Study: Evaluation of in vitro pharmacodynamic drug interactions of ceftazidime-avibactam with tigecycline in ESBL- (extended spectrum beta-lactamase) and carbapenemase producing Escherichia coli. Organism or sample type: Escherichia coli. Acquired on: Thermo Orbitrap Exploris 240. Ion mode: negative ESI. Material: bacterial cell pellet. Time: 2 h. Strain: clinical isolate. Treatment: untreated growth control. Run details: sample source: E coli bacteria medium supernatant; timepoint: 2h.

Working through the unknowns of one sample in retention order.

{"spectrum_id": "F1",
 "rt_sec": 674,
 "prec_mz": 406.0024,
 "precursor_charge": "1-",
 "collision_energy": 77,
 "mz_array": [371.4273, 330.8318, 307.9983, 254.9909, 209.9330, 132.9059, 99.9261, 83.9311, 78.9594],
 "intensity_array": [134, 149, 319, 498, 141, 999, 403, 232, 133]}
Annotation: Likely inorganic or metal-containing ion. Estimated probability 0.80.

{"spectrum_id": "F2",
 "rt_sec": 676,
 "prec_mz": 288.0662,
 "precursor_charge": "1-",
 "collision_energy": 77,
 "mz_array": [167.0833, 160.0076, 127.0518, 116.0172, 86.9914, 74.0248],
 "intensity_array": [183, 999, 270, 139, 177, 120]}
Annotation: Best ion formula, uncertain: C10H14N3O5S-. This scan alone may not settle the call. Estimated probability 0.75.
Peak assignments: 74.0248: C2H4NO2-; 86.9914: C3H3OS-; 116.0172: C4H6NOS-; 127.0518: C5H7N2O2-; 160.0076: C5H6NO3S-; 167.0833: C8H11N2O2-

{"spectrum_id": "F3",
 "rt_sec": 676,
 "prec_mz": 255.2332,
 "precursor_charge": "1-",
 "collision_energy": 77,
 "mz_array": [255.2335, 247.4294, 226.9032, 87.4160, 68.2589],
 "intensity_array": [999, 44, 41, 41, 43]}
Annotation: Best ion formula, uncertain: C16H31O2-. This scan alone may not settle the call.

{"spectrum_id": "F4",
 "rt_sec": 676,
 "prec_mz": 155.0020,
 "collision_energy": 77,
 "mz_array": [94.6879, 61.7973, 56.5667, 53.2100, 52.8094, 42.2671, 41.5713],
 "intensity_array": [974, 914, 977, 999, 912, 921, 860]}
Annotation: Best ion formula, uncertain: C3H7O5S-. This scan alone may not settle the call. Some main peaks are unassigned, so the spectrum may be mixed.

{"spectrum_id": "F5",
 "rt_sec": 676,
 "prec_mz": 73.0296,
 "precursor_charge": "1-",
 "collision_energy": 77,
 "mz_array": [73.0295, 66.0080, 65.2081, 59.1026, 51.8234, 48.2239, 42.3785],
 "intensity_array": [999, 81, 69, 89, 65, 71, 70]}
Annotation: Best ion formula, uncertain: C3H5O2-. This scan alone may not settle the call.

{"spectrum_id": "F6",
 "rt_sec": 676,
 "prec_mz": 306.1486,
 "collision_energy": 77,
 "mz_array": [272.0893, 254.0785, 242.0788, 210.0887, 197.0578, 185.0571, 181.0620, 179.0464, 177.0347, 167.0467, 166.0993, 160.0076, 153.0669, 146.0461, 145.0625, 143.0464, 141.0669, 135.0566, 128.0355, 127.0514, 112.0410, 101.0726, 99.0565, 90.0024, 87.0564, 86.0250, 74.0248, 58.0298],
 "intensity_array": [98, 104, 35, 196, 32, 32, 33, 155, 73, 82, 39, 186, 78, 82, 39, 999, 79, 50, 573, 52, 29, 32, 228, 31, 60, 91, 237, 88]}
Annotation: Not annotated. The spectrum may be mixed.

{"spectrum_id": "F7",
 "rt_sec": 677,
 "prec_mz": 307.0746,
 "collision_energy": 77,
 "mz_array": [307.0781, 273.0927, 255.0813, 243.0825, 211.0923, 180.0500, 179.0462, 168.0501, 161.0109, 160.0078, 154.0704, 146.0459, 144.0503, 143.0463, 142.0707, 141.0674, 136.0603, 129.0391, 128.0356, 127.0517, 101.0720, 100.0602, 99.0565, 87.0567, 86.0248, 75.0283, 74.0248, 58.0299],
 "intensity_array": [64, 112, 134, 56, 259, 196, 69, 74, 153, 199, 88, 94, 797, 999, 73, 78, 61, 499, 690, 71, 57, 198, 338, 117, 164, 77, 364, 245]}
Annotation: Unknown. The spectrum may be mixed.

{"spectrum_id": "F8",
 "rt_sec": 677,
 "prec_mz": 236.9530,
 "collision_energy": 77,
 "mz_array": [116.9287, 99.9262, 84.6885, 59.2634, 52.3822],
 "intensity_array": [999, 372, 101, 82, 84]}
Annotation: Likely inorganic or metal-containing ion. This scan alone may not settle the call. Estimated probability 0.78.

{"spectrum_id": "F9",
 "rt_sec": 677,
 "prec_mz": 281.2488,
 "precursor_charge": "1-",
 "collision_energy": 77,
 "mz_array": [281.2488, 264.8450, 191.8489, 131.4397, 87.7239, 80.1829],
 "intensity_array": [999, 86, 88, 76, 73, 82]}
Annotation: Best ion formula, uncertain: C18H33O2-. This scan alone may not settle the call.

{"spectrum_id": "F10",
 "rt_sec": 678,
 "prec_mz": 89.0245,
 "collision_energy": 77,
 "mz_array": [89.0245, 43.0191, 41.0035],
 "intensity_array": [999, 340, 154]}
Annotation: Composition C3H5O3-; not identified further. Estimated probability 1.00.
Peak assignments: 41.0035: C2HO- loss of CH4O2; 43.0191: C2H3O- loss of CH2O2; 89.0245: C3H5O3- (precursor)

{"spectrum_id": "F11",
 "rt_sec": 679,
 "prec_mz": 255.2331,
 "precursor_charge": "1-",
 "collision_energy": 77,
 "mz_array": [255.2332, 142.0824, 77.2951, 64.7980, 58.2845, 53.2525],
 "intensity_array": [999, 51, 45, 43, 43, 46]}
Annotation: Best ion formula, uncertain: C16H31O2-. This scan alone may not settle the call.

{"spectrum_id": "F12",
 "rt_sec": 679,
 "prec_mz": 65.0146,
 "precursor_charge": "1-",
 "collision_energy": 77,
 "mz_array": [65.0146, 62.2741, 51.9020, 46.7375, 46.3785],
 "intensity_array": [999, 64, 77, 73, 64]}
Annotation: Composition C3HN2-; not identified further. Another ion of the same compound would help confirm this.

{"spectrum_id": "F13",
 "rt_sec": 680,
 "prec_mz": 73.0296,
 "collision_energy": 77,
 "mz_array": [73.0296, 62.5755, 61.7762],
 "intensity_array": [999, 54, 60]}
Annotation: Best ion formula, uncertain: C3H5O2-. This scan alone may not settle the call.

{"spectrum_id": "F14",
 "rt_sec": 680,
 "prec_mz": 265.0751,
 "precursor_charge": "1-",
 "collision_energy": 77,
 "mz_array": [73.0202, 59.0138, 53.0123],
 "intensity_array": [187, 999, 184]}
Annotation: Best ion formula, uncertain: C10H17O6S-. Estimated probability 0.62.
Peak assignments: 59.0138: C2H3O2-

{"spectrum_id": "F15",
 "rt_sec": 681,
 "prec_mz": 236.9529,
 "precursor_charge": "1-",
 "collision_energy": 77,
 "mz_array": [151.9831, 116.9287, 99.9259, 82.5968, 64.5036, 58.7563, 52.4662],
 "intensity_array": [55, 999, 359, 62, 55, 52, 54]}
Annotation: Likely inorganic or metal-containing ion. This scan alone may not settle the call. Estimated probability 0.78.

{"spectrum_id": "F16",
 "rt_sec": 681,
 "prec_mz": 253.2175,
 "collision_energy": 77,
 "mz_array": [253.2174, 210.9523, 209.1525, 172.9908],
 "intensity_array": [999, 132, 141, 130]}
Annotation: Likely formula C16H30O2 ([M-H]-, ion C16H29O2-).

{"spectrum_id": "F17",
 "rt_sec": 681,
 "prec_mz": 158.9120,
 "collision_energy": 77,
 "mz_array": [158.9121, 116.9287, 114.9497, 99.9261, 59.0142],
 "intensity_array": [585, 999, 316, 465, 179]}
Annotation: Likely inorganic or metal-containing ion. Estimated probability 0.80. The spectrum may be mixed.

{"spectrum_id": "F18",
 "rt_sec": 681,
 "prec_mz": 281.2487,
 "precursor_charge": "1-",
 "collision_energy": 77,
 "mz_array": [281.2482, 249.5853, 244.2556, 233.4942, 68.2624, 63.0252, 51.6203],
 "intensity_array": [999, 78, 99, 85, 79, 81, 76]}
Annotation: Composition C18H33O2-; not identified further. This scan alone may not settle the call.

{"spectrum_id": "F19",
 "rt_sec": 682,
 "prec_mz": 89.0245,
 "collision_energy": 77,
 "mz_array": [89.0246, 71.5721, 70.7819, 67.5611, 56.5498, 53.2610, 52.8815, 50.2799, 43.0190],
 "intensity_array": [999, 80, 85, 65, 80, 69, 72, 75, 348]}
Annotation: Composition C3H5O3-; not identified further. This scan alone may not settle the call.
